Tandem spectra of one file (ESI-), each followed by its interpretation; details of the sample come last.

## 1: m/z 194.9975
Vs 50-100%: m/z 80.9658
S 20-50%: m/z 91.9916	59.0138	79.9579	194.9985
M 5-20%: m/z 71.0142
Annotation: Likely formula C5H8O6S ([M-H]-, ion C5H7O6S-). The spectrum may be mixed. Elutes at 4.0 min. Energy setting: 53.
Peak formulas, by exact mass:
  194.9985: precursor
  80.9658: HO3S-
  71.0142: C3H3O2-
  59.0138: C2H3O2-

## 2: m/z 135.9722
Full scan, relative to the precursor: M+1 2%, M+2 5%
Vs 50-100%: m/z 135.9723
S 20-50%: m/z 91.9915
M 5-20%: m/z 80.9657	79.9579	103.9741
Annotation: Likely inorganic or metal-containing ion. This scan alone may not settle the call. Elutes at 3.8 min. Energy setting: 53.

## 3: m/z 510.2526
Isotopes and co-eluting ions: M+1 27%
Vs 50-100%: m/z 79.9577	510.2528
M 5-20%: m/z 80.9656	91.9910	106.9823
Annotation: Ion formula probably C26H40NO7S-. Class: Steroids and steroid derivatives. Elutes at 3.7 min. Energy setting: 53.
Peak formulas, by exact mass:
  510.2528: precursor
  80.9656: HO3S-

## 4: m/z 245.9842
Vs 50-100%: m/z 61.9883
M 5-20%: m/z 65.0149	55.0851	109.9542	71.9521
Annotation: Tentative formulas, best first: C4H9NO7PS- 0.10. Elutes at 3.7 min. Energy setting: 53.

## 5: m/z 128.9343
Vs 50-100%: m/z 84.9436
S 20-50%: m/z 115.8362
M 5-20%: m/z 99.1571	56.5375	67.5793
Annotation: Likely inorganic or metal-containing ion. This scan alone may not settle the call. Elutes at 3.5 min. Energy setting: 53.

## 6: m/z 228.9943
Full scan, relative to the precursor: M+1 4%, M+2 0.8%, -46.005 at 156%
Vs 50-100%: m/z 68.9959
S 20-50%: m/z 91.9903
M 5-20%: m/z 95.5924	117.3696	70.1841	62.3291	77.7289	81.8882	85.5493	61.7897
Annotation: Composition C4H3F6O4-; not identified further. This scan alone may not settle the call. Elutes at 4.0 min. Energy setting: 53.

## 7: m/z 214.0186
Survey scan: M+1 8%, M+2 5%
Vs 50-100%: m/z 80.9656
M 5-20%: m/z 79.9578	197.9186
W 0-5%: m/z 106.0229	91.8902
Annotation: Likely formula C8H9NO4S ([M-H]-, ion C8H8NO4S-). Elutes at 3.4 min. Energy setting: 53.
Peak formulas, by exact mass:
  80.9656: HO3S-

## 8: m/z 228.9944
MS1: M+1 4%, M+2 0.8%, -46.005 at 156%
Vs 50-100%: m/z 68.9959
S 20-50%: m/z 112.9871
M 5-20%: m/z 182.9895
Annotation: Ion formula probably C4H3F6O4-. Elutes at 4.0 min. Energy setting: 53.
Peak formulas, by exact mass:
  182.9895: C3HF6O2- loss of CH2O2
  68.9959: CF3-

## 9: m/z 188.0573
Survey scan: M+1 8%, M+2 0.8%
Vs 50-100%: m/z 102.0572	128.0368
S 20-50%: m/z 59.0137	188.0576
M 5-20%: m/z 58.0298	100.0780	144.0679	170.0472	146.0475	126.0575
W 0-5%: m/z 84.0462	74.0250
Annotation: Mass differences fit CO2 to 144.0679, C2H4O2 to 128.0368, C3H2O3 to 102.0572, C5H7NO3 to 59.0137. Low-mass fragments fit 146.0475 C6H4N5-, 59.0137 C2H3O2-, 58.0298 C2H4NO-. Elutes at 3.4 min. Energy setting: 53.

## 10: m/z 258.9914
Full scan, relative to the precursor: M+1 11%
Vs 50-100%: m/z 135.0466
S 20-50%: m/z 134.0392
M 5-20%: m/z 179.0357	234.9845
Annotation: Composition C9H7O7S-; not identified further. This scan alone may not settle the call. Elutes at 4.0 min. Energy setting: 53.

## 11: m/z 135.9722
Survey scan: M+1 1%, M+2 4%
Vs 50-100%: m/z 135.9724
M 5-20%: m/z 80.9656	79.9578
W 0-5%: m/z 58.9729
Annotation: Likely inorganic or metal-containing ion. This scan alone may not settle the call. Elutes at 3.4 min. Energy setting: 53.

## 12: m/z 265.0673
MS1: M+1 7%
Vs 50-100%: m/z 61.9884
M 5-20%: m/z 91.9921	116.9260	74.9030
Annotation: Ion formula probably C8H13N2O8-. Elutes at 3.8 min. Energy setting: 53.

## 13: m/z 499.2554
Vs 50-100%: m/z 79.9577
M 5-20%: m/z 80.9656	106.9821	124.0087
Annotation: Ion formula probably C25H40NO7S-. The selected precursor is its M+1 isotope peak. The spectrum may be mixed. Elutes at 3.4 min. Energy setting: 53.

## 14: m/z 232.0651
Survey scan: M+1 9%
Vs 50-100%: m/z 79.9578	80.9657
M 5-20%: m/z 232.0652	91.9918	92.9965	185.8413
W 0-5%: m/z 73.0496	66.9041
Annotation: Tentative formulas, best first: C9H14NO4S- 0.58. If right, neutral C9H15NO4S, [M-H]-. Elutes at 3.7 min. Energy setting: 53.

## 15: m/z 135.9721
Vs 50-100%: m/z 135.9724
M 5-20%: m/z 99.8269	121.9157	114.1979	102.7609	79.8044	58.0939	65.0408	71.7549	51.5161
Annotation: Likely inorganic or metal-containing ion. This scan alone may not settle the call. Elutes at 4.2 min. Energy setting: 53.

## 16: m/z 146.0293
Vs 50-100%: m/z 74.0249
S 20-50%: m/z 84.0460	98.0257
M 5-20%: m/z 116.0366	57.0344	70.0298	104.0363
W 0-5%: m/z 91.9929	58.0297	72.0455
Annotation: Low-mass fragments fit 84.0460 C4H6NO-, 74.0249 C2H4NO2-, 70.0298 C3H4NO-, 57.0344 C3H5O-. The spectrum may be mixed. Elutes at 3.6 min. Energy setting: 53.

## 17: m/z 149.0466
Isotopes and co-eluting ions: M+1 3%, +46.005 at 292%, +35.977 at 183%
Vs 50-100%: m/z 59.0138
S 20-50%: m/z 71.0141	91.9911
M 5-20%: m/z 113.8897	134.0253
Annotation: Ion formula probably C5H9O5-. Elutes at 3.5 min. Energy setting: 53.
Peak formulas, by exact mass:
  71.0141: C3H3O2- loss of C2H6O3
  59.0138: C2H3O2- loss of C3H6O3

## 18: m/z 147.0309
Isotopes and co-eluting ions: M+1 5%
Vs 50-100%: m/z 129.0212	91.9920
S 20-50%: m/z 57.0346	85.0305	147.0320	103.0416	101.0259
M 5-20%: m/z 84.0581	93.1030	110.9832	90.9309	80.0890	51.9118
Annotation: Mass differences fit H2O to 129.0212, CO2 to 103.0416, CH2O2 to 101.0259. Low-mass fragments fit 57.0346 C3H5O-. Elutes at 4.0 min. Energy setting: 53.

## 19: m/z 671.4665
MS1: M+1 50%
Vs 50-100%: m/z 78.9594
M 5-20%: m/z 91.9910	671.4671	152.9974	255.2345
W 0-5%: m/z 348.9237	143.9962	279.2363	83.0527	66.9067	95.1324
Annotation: Ion formula probably C37H68O8P-. This scan alone may not settle the call. Elutes at 3.6 min. Energy setting: 53.
Peak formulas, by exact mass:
  671.4671: precursor
  78.9594: O3P-

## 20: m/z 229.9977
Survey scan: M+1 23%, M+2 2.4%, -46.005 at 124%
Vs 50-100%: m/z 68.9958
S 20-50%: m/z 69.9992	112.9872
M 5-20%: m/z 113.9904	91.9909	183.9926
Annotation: Ion formula probably C4H3F6O4-. The selected precursor is its M+1 isotope peak. Elutes at 3.5 min. Energy setting: 53.

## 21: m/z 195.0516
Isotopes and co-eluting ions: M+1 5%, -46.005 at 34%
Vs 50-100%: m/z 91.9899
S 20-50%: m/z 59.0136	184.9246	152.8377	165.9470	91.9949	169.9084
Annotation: Ion formula probably C6H11O7-. This scan alone may not settle the call. Much of the strong signal is not assigned to this ion. Elutes at 4.2 min. Energy setting: 53.

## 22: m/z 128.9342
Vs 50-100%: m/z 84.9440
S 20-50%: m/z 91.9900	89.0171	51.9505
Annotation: Likely inorganic or metal-containing ion. This scan alone may not settle the call. Elutes at 3.9 min. Energy setting: 53.

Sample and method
Organism or sample type: Mus musculus
Acquired on: Thermo Q Exactive Orbitrap
Material: duodenum intestinal content
Time: 4 h after injection
Treatment: vehicle (saline)
Run details: sample source: Intestinal content; treatment group: Vehicle; chromatography: HILIC; Merck SeQuant ZIC-HILIC (150 x 2.1 mm, 5 µm)
Dataset: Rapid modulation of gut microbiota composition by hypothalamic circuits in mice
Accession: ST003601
